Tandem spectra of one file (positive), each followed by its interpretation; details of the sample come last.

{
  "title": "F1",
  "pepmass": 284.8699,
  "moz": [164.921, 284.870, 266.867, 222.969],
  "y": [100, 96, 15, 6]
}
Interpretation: Likely inorganic or metal-containing ion. Retention time: 142 s.

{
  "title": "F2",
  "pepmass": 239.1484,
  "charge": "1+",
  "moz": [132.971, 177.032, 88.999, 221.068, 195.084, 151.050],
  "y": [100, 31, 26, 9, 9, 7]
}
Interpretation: Ion formula C10H23O6+; adduct and structure open. This scan alone may not settle the call. Some main peaks are unassigned, so the spectrum may be mixed. Retention time: 171 s.

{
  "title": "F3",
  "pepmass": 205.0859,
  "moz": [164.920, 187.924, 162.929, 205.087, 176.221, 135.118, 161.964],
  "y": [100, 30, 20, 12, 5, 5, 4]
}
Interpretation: Likely inorganic or metal-containing ion. Retention time: 145 s.

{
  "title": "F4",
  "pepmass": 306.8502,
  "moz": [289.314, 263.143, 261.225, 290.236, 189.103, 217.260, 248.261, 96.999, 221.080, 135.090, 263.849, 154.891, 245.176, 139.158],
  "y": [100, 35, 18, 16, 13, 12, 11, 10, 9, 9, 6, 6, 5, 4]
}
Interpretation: Likely inorganic or metal-containing ion. This scan alone may not settle the call. Retention time: 158 s.

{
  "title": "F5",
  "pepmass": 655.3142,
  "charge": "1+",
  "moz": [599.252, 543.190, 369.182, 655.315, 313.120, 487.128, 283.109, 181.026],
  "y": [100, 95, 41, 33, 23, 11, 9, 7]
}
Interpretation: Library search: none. Ranked ion formulas (unconfirmed): C40H44N2NaO5+ 0.22. Precursor loses C4H8 to 599.252. Retention time: 179 s.

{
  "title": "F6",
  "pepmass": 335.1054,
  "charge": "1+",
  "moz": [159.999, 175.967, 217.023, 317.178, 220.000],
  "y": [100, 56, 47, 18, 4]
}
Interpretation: Ion formula C16H19N2O4S+; adduct and structure open. This scan alone may not settle the call. Retention time: 165 s.

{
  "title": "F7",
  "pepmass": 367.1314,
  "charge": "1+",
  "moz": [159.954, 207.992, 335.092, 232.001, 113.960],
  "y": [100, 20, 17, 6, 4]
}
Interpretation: Ion formula C17H23N2O5S+; adduct and structure open. This scan alone may not settle the call. Some main peaks are unassigned, so the spectrum may be mixed. Retention time: 166 s.

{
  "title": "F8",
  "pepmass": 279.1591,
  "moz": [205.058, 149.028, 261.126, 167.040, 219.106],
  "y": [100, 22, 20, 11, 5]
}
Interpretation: Tentative composition C16H23O4+. This scan alone may not settle the call. Some main peaks are unassigned, so the spectrum may be mixed. Retention time: 133 s.

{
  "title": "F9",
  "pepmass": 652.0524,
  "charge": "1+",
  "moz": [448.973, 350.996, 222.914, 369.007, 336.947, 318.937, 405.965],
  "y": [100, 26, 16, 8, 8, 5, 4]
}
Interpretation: Likely inorganic or metal-containing ion. Retention time: 154 s.

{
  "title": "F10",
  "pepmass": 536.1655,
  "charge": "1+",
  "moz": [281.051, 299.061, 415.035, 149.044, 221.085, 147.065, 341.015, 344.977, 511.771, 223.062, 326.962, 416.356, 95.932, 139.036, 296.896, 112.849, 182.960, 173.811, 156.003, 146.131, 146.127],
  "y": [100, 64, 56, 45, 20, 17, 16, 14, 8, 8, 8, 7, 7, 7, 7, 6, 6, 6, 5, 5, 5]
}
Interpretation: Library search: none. Formula: undetermined. Fragments with one fitting formula: 149.044 C5H9O5+, 147.065 C6H11O4+. Retention time: 146 s.

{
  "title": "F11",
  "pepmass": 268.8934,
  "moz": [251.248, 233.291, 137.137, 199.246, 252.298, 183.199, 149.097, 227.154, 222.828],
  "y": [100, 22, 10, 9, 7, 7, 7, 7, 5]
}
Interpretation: Likely inorganic or metal-containing ion. This scan alone may not settle the call. Retention time: 118 s.

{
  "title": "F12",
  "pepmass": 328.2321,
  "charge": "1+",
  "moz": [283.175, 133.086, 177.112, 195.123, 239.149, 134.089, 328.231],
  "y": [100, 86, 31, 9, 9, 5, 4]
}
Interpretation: C14H34NO7+; most likely C14H30O7 as [M+NH4]+. No structure assigned. Class: Organooxygen compounds. Retention time: 180 s.
Candidates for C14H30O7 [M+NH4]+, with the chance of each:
- CCOCCOCCOCCOCCOCCOCCO: 47%
- none of these: 53%
Peak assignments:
- 133.086 C6H13O3+
- 177.112 C8H17O4+
- 195.123 C8H19O5+
- 239.149 C10H23O6+ (loss of C4H11NO)
- 283.175 C12H27O7+ (loss of C2H7N)
- 328.231 C14H34NO7+ (precursor)

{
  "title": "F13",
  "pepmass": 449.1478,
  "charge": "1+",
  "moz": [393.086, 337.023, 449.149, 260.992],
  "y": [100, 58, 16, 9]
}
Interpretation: Tentative composition C19H31O8P2+. This scan alone may not settle the call. Retention time: 171 s.
Candidates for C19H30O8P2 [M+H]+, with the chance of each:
- CC(C)(C)c1ccc(OP2(=O)OCC3(COP(=O)(O)OC3)CO2)c(C(C)(C)C)c1: 32%
- none of these: 68%
Peak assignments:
- 260.992 C5H11O8P2+
- 337.023 C11H15O8P2+
- 393.086 C15H23O8P2+ (loss of C4H8)
- 449.149 C19H31O8P2+ (precursor)

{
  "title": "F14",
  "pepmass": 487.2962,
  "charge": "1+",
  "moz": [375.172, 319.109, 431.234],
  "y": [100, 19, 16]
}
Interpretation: Tentatively CC(C)(C)c1cc2c(c(C(C)(C)C)c1)OP(=O)(O)Oc1c(cc(C(C)(C)C)cc1C(C)(C)C)C2 (C29H43O4P, [M+H]+). Class: Organic phosphoric acids and derivatives. Retention time: 162 s.
Candidates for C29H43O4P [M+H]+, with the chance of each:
- CC(C)(C)c1cc2c(c(C(C)(C)C)c1)OP(=O)(O)Oc1c(cc(C(C)(C)C)cc1C(C)(C)C)C2: 54%
- CC(C)(C)c1ccc2c(C(C)(C)C)c1Cc1c(C(C)(C)C)ccc(c1C(C)(C)C)OP(=O)(O)O2: 4%
- COP1(=O)Oc2c(cc(C(C)(C)C)cc2C(C)(C)C)-c2cc(C(C)(C)C)cc(C(C)(C)C)c2O1: 4%
- CC(C)(C)c1cc2c(c(C(C)(C)C)c1)Cc1c(cc(C(C)(C)C)cc1C(C)(C)C)OP(=O)(O)O2: 4%
- none of these: 34%
Peak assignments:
- 319.109 C17H20O4P+
- 375.172 C21H28O4P+
- 431.234 C25H36O4P+ (loss of C4H8)

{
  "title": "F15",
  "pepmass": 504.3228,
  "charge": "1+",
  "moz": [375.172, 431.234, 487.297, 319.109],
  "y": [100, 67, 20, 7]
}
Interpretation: Tentative composition C29H47NO4P+. Retention time: 162 s.
Candidates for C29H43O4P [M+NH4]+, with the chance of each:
- CC(C)(C)c1cc2c(c(C(C)(C)C)c1)OP(=O)(O)Oc1c(cc(C(C)(C)C)cc1C(C)(C)C)C2: 47%
- none of these: 53%
Peak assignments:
- 319.109 C17H20O4P+
- 375.172 C21H28O4P+
- 431.234 C25H36O4P+ (loss of C4H11N)
- 487.297 C29H44O4P+ (loss of NH3)

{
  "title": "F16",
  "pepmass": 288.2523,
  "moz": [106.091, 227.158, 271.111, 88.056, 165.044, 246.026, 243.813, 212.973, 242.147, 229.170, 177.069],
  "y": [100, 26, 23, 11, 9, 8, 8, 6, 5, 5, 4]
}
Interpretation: Tentative composition C16H34NO3+. Some main peaks are unassigned, so the spectrum may be mixed. Retention time: 112 s.

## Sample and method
Source: Homo sapiens
Acquired on: LTQ Orbitrap Velos
Material: Calu-3 2B4 cells
Method: lipidomics, positive mode
Treatment: MERS-CoV delta16 mutant infection
Time: 7 hours
Study: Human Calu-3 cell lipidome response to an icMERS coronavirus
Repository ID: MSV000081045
